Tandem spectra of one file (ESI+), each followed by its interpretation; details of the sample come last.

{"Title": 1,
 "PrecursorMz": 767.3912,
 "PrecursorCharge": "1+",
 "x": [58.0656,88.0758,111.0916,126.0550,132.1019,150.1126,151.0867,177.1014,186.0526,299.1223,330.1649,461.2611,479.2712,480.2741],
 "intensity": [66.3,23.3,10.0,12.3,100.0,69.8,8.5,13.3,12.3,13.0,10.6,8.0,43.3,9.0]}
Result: Low-mass fragments fit 150.1126 C6H16NO3+, 111.0916 C6H11N2+, 88.0758 C4H10NO+, 58.0656 C3H8N+. Formula: undetermined. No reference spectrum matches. RT 0.3 min.

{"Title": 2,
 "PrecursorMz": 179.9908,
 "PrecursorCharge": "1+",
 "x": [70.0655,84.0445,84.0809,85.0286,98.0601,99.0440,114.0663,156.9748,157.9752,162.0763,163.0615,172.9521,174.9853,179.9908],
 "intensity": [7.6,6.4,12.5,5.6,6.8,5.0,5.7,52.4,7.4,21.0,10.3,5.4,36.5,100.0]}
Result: Formula: undetermined. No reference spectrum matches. RT 0.3 min.

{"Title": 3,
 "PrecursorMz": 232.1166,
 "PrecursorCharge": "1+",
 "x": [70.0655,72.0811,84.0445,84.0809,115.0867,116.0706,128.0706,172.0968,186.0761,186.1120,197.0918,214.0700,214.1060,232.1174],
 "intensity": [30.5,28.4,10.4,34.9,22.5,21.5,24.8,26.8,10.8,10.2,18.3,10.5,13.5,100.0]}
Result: Likely formula C10H17NO5 ([M+H]+, ion C10H18NO5+). Class: Carboxylic acids and derivatives. Confidence 0.84. RT 0.3 min.
Assigned peaks: 70.0655: C4H8N+ (loss of C6H10O5); 72.0811: C4H10N+ (loss of C6H8O5); 84.0445: C4H6NO+ (loss of C6H12O4); 84.0809: C5H10N+ (loss of C5H8O5); 116.0706: C5H10NO2+ (loss of C5H8O3); 128.0706: C6H10NO2+ (loss of C4H8O3); 172.0968: C8H14NO3+ (loss of C2H4O2); 186.0761: C8H12NO4+ (loss of C2H6O); 186.1120: C9H16NO3+ (loss of CH2O2); 214.1060: C10H16NO4+ (loss of H2O); 232.1174: C10H18NO5+ precursor

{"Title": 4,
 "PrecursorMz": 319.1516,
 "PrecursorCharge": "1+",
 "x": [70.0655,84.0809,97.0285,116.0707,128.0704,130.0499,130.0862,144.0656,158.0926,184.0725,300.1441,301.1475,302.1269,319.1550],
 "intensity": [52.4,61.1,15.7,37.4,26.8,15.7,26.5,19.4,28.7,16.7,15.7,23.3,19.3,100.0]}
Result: Precursor loses NH3 to 302.1269. Low-mass fragments fit 144.0656 C6H10NO3+, 130.0499 C5H8NO3+, 116.0707 C5H10NO2+, 84.0809 C5H10N+, 70.0655 C4H8N+. Often a marker: 84.0809 (lysine or pipecolate immonium), 70.0655 (proline immonium); isomers are possible. Candidate ion formulas, none certain: C13H23N2O7+ (score 0.16, explains 76%). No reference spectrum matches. RT 0.3 min.

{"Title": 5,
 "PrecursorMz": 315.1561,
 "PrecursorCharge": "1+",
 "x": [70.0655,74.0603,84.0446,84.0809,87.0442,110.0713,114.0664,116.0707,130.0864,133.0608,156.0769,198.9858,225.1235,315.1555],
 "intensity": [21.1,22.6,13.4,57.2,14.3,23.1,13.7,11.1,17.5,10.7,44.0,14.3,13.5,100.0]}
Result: Low-mass fragments fit 116.0707 C5H10NO2+, 87.0442 C4H7O2+, 84.0809 C5H10N+, 84.0446 C4H6NO+, 74.0603 C3H8NO+, 70.0655 C4H8N+. Often a marker: 84.0809 (lysine or pipecolate immonium), 84.0446 (glutamate or glutamine fragment), 70.0655 (proline immonium); isomers are possible. Formula: undetermined. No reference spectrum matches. RT 0.3 min.

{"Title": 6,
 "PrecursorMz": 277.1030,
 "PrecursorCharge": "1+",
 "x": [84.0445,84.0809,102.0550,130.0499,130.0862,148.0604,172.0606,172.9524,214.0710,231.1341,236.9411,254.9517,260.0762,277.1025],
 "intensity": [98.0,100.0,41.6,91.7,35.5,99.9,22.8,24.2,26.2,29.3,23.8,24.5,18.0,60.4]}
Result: [M+H]+ of C10H16N2O7; a weak lead is .gamma.-Glutamyl-L-glutamic Acid, NC(CCC(=O)NC(CCC(=O)O)C(=O)O)C(=O)O or something close to it. Class: Carboxylic acids and derivatives. Confidence 0.67. RT 0.3 min.
Structure candidates for C10H16N2O7 [M+H]+, most likely first: .gamma.-Glutamyl-L-glutamic Acid, NC(CCC(=O)NC(CCC(=O)O)C(=O)O)C(=O)O (34%); Glu-glu, NC(CCC(=O)O)C(=O)NC(CCC(=O)O)C(=O)O (6%); 2-[(4-amino-1-carboxy-4-oxobutyl)amino]pentanedioic acid, NC(=O)CCC(NC(CCC(=O)O)C(=O)O)C(=O)O (4%); something else (56%)
Assigned peaks: 84.0445: C4H6NO+ (loss of C6H11NO6); 84.0809: C5H10N+ (loss of C5H7NO7); 102.0550: C4H8NO2+ (loss of C6H9NO5); 130.0499: C5H8NO3+ (loss of C5H9NO4); 130.0862: C6H12NO2+ (loss of C4H5NO5); 148.0604: C5H10NO4+ (loss of C5H7NO3); 172.0606: C7H10NO4+ (loss of C3H7NO3); 214.0710: C9H12NO5+ (loss of CH5NO2); 260.0762: C10H14NO7+ (loss of NH3); 277.1025: C10H17N2O7+ precursor

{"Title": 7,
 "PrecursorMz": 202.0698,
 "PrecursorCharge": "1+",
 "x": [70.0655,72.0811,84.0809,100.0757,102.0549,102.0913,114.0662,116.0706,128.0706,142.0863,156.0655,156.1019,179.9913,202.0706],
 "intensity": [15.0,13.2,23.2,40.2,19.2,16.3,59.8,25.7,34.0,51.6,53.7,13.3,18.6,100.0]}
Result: Likely formula C8H11NO5 ([M+H]+, ion C8H12NO5+). Class: Carboxylic acids and derivatives. Confidence 0.74. RT 0.3 min.
Assigned peaks: 70.0655: C4H8N+ (loss of C4H4O5); 72.0811: C4H10N+ (loss of C4H2O5); 84.0809: C5H10N+ (loss of C3H2O5); 100.0757: C5H10NO+ (loss of C3H2O4); 102.0549: C4H8NO2+ (loss of C4H4O3); 102.0913: C5H12NO+ (loss of C3O4); 116.0706: C5H10NO2+ (loss of C3H2O3); 128.0706: C6H10NO2+ (loss of C2H2O3); 156.0655: C7H10NO3+ (loss of CH2O2); 202.0706: C8H12NO5+ precursor

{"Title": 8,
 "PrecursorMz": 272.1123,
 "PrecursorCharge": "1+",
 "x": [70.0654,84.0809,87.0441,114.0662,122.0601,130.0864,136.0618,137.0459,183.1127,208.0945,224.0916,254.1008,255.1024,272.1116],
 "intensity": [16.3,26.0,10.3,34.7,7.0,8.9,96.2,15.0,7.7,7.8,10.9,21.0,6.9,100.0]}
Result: Best ion formula, uncertain: C10H19NNaO6+. Another ion of the same compound would help confirm this. RT 0.3 min.

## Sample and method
Source: Mus musculus
Instrument: Q Exactive
Preparation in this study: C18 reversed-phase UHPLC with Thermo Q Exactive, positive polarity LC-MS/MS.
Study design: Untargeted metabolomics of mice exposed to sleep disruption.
Strain: C57BL/6N
Method: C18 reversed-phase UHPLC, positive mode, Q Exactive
Treatment: sleep disruption (group not specified)
Data set: ONR MouseStudy
